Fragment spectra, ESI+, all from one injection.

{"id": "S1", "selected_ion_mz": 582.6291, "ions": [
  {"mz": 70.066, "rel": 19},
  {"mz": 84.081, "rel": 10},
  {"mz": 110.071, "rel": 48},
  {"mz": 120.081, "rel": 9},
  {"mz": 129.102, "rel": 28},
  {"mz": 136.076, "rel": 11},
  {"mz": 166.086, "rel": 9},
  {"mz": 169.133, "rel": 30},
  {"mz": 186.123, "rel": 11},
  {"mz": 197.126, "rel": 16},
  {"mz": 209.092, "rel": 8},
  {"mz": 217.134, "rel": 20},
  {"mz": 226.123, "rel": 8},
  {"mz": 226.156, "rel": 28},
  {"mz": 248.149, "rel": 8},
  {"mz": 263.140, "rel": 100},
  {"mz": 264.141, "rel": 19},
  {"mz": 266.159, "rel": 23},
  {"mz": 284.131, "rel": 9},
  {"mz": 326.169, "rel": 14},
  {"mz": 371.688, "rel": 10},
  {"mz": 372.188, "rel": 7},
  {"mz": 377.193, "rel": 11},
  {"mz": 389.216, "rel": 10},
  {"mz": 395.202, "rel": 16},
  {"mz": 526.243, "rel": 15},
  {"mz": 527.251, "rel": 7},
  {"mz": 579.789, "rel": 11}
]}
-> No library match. No formula scored well. Small ions: 136.076 C8H10NO+, 120.081 C8H10N+, 110.071 C5H8N3+, 84.081 C5H10N+, 70.066 C4H8N+. Commonly read as 110.071 (histidine immonium), 70.066 (proline immonium), though other structures fit. Retention time: 245 s.

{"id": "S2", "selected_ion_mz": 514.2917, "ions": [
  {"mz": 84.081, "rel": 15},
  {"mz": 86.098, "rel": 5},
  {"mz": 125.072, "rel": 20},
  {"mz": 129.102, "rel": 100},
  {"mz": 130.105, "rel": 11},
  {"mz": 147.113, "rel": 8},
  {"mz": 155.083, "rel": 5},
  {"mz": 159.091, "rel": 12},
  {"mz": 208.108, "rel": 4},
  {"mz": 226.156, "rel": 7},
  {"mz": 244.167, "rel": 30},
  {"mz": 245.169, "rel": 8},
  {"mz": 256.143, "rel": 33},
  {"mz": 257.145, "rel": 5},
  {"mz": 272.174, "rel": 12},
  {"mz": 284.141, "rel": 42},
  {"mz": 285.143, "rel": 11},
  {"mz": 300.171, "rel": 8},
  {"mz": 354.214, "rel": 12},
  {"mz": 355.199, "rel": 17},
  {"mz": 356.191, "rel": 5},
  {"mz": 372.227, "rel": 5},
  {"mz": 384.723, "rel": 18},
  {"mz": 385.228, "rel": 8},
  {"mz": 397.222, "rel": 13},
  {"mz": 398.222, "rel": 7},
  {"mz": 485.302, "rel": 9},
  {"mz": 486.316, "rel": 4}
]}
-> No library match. No formula scored well. Small ions: 159.091 C10H11N2+, 147.113 C6H15N2O2+, 125.072 C6H9N2O+, 84.081 C5H10N+. Retention time: 204 s.

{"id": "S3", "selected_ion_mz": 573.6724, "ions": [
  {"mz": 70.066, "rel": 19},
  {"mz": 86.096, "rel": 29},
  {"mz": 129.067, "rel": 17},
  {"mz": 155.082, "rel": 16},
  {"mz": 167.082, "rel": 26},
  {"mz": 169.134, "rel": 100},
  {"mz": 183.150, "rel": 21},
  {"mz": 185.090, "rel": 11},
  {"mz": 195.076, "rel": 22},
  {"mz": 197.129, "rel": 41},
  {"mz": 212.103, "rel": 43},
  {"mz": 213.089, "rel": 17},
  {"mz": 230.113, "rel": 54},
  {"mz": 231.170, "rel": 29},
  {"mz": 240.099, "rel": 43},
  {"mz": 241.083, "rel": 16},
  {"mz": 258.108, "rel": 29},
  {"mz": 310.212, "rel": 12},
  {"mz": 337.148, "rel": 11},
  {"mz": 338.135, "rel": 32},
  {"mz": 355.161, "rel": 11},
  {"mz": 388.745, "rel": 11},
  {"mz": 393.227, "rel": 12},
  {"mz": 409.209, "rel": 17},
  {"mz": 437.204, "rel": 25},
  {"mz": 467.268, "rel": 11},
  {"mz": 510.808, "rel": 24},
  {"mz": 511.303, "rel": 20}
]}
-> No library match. No formula scored well. Small ions: 169.134 C9H17N2O+, 86.096 C5H12N+, 70.066 C4H8N+. Commonly read as 86.096 (leucine or isoleucine immonium), 70.066 (proline immonium), though other structures fit. Retention time: 289 s.

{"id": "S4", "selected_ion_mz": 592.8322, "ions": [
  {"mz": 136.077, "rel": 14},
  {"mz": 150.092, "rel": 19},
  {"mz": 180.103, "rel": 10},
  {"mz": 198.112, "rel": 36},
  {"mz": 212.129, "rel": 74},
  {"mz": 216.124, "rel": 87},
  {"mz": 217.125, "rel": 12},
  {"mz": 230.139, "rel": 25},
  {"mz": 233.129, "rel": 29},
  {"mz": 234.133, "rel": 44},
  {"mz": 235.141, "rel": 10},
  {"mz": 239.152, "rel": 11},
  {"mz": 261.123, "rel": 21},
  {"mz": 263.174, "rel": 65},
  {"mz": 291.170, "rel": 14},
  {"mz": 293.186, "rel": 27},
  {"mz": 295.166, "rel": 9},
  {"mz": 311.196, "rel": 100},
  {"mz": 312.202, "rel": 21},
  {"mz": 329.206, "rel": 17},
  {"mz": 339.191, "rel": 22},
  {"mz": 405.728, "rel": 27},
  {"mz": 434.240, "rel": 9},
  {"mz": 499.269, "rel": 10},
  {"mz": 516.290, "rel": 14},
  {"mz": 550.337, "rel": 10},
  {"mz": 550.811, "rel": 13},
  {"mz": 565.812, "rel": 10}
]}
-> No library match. No formula scored well. Small ions: 150.092 C9H12NO+. Retention time: 254 s.

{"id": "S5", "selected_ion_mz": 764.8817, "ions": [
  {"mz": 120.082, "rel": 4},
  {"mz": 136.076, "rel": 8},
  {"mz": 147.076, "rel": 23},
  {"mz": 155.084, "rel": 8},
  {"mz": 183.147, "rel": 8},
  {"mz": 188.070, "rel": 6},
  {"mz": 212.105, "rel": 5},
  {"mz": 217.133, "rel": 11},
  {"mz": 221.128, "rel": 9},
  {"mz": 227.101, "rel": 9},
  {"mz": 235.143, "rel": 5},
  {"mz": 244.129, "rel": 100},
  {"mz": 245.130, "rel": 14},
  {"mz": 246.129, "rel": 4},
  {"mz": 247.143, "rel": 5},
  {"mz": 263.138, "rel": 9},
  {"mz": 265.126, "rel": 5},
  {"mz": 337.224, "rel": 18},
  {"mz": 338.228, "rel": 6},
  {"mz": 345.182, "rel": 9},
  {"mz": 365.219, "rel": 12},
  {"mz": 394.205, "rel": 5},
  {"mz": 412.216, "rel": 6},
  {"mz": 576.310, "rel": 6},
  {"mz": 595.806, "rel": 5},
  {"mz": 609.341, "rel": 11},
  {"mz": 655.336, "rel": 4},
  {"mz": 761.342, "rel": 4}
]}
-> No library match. No formula scored well. Small ions: 147.076 C5H11N2O3+, 136.076 C8H10NO+. Retention time: 269 s.

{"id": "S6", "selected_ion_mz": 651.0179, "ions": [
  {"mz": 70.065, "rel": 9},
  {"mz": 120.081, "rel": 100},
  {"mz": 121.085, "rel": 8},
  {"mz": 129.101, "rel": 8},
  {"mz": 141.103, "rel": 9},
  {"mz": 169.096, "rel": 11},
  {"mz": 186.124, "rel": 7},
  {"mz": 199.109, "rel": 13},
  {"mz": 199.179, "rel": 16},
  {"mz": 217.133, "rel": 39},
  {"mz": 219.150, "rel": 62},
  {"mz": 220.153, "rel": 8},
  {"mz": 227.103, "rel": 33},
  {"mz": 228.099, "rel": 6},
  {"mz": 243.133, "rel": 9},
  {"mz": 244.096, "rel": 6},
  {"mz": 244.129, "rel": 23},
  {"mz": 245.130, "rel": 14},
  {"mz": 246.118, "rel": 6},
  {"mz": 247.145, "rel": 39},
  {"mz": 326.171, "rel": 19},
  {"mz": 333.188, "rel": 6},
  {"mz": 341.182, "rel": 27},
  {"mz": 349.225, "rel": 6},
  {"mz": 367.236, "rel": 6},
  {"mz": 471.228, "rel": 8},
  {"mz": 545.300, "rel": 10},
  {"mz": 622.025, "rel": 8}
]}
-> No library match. No formula scored well. Small ions: 141.103 C7H13N2O+, 120.081 C8H10N+, 70.065 C4H8N+. Commonly read as 120.081 (phenylalanine immonium), though other structures fit. Retention time: 267 s.

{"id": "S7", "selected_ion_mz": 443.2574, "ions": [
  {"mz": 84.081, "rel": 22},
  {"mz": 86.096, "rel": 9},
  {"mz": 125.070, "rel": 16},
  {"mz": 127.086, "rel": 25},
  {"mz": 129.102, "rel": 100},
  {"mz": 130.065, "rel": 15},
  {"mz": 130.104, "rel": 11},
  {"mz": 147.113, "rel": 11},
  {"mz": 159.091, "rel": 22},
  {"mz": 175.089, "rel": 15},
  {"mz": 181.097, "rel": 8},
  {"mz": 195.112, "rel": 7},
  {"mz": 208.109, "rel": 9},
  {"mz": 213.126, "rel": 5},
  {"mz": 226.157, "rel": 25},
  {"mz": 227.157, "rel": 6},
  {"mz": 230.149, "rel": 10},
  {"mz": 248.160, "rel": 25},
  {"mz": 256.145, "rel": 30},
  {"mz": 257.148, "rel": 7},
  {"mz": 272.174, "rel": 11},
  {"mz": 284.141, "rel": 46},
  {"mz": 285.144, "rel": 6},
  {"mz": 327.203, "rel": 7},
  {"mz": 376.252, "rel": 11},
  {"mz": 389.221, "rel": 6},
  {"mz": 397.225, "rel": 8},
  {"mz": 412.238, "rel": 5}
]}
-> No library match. No formula scored well. Small ions: 159.091 C10H11N2+, 130.065 C9H8N+, 86.096 C5H12N+, 84.081 C5H10N+. Commonly read as 159.091 (tryptophan immonium), 84.081 (lysine or pipecolate immonium), though other structures fit. Retention time: 196 s.

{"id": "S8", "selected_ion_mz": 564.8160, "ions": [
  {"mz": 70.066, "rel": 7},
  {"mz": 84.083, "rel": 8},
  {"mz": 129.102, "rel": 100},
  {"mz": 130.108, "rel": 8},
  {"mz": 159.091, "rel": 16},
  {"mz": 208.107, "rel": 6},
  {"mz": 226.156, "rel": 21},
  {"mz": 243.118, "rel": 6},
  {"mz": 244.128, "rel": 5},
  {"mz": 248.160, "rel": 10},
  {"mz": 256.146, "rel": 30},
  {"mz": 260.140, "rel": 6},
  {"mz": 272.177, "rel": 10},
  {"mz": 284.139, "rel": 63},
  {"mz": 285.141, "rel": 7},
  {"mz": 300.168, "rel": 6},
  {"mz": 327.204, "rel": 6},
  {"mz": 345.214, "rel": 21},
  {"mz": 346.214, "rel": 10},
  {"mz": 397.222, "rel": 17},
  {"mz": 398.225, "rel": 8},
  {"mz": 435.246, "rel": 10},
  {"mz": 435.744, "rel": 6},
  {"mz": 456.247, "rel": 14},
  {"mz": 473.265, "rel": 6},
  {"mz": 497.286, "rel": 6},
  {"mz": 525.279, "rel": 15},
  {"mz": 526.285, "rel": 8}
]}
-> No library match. No formula scored well. Small ions: 159.091 C10H11N2+, 70.066 C4H8N+. Commonly read as 159.091 (tryptophan immonium), though other structures fit. Retention time: 208 s.

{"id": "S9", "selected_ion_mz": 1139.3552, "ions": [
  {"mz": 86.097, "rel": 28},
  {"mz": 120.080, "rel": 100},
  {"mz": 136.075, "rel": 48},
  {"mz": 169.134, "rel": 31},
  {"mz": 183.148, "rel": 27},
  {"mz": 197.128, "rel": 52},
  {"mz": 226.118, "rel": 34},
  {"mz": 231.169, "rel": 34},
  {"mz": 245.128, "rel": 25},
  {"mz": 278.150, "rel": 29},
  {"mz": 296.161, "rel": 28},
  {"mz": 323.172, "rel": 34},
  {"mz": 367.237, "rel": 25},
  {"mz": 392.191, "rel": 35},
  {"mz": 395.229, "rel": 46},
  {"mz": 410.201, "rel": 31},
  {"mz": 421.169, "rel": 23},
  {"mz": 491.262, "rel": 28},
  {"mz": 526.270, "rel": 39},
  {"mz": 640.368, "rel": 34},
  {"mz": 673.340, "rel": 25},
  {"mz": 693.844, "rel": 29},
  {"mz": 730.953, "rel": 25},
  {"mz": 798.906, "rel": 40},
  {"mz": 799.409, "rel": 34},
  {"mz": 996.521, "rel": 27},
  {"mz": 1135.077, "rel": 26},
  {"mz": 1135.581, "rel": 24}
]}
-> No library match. No formula scored well. Small ions: 120.080 C8H10N+, 86.097 C5H12N+. Commonly read as 120.080 (phenylalanine immonium), 86.097 (leucine or isoleucine immonium), though other structures fit. Retention time: 315 s.

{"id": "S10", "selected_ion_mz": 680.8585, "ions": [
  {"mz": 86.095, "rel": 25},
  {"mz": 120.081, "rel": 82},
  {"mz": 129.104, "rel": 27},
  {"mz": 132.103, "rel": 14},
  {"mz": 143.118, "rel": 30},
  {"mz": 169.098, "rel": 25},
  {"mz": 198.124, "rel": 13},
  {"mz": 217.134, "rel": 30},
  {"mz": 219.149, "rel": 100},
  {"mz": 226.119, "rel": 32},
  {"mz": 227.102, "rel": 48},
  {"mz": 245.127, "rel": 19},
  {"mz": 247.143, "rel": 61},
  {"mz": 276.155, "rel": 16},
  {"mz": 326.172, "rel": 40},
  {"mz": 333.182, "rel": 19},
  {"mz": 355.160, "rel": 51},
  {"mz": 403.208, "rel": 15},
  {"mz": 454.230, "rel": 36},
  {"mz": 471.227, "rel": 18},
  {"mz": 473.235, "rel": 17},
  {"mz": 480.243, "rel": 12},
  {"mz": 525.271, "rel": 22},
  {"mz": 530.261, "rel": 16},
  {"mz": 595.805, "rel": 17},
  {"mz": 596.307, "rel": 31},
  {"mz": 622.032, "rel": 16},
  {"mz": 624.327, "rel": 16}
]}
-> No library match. No formula scored well. Small ions: 132.103 C6H14NO2+, 120.081 C8H10N+, 86.095 C5H12N+. Commonly read as 120.081 (phenylalanine immonium), 86.095 (leucine or isoleucine immonium), though other structures fit. Retention time: 271 s.

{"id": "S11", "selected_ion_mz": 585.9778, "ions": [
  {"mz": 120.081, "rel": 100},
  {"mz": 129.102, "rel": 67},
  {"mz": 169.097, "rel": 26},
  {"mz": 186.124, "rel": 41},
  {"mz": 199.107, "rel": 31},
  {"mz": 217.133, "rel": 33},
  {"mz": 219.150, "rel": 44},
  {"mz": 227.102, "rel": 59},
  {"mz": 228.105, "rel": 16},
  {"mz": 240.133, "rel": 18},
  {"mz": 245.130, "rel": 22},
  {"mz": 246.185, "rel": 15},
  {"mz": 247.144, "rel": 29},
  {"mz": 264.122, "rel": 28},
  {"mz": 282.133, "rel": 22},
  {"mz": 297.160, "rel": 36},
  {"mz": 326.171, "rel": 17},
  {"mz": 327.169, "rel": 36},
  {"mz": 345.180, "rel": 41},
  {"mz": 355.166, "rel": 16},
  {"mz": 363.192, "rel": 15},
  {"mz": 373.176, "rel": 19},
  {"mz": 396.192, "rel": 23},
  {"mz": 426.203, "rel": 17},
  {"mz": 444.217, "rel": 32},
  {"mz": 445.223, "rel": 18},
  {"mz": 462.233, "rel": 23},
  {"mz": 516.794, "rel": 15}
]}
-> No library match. No formula scored well. Small ions: 120.081 C8H10N+. Commonly read as 120.081 (phenylalanine immonium), though other structures fit. Retention time: 259 s.

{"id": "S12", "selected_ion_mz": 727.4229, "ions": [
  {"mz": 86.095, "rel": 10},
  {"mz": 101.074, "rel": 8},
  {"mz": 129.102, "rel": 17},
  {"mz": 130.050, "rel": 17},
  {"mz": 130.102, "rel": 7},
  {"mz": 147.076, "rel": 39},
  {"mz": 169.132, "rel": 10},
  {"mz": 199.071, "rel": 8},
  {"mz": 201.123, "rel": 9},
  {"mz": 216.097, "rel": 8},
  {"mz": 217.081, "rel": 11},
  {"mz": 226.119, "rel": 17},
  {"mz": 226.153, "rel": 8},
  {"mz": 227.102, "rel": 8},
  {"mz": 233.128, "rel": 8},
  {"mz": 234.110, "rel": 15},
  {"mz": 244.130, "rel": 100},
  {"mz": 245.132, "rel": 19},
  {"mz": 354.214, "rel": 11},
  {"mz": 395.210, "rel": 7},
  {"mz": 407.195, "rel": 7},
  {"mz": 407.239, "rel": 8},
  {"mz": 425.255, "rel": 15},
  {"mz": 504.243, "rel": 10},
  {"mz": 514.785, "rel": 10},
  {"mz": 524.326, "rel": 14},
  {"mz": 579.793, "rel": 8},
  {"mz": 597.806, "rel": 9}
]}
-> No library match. No formula scored well. Small ions: 147.076 C5H11N2O3+, 130.050 C5H8NO3+. Retention time: 238 s.

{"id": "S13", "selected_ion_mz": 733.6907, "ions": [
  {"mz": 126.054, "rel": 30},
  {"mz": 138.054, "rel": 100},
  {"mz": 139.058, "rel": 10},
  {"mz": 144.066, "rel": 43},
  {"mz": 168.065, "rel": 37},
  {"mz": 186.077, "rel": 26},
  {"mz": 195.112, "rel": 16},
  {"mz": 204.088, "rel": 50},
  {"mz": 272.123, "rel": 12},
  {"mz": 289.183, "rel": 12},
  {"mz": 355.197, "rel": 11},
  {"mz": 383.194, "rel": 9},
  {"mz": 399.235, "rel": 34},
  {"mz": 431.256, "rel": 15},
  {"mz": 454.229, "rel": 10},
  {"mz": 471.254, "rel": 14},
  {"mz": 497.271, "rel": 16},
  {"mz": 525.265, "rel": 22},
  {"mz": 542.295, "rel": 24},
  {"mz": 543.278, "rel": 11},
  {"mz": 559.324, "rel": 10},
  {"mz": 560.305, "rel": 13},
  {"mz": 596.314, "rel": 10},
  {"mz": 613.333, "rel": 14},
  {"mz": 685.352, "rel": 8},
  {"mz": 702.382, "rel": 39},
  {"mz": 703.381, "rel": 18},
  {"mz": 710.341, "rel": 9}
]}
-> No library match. No formula scored well. Small ions: 144.066 C6H10NO3+. Retention time: 176 s.

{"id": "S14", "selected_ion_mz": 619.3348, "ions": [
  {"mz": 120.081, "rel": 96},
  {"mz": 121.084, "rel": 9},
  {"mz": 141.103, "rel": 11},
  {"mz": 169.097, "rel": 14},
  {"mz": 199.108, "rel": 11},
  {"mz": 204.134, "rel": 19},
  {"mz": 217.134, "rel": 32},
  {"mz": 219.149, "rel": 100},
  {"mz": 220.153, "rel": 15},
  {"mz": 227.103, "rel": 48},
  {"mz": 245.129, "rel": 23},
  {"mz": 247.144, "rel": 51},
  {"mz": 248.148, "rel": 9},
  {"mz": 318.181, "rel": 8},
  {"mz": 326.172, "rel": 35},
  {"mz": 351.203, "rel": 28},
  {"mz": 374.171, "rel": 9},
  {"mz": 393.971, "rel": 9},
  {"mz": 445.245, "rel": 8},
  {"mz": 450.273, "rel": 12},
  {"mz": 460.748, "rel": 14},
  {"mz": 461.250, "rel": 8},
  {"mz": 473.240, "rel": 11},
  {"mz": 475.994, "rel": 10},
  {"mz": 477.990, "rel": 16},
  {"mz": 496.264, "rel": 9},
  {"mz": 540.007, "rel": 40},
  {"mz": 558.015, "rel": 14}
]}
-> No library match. No formula scored well. Small ions: 141.103 C7H13N2O+, 120.081 C8H10N+. Commonly read as 120.081 (phenylalanine immonium), though other structures fit. Retention time: 270 s.

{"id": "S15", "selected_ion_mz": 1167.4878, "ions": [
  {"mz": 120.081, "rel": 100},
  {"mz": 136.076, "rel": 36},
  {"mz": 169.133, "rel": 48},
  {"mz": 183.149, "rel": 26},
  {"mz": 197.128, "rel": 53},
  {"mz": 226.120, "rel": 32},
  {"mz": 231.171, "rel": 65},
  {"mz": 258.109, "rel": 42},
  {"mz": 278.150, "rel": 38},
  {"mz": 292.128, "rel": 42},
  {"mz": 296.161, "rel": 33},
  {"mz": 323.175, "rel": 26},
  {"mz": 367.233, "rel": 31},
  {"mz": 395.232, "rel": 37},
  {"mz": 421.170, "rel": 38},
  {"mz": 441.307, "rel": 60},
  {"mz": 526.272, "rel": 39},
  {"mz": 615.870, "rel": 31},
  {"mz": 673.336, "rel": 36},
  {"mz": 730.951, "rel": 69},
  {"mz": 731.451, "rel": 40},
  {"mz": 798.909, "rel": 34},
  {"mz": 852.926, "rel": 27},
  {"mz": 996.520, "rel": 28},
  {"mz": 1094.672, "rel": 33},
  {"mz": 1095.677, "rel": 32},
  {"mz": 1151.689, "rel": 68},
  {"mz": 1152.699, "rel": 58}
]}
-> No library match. No formula scored well. Small ions: 120.081 C8H10N+. Commonly read as 120.081 (phenylalanine immonium), though other structures fit. Retention time: 308 s.

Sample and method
Source given for the study: food metagenome
MS platform: maXis
Method: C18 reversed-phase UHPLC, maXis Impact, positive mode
Extract: ethanol
Material: yogurt
Project: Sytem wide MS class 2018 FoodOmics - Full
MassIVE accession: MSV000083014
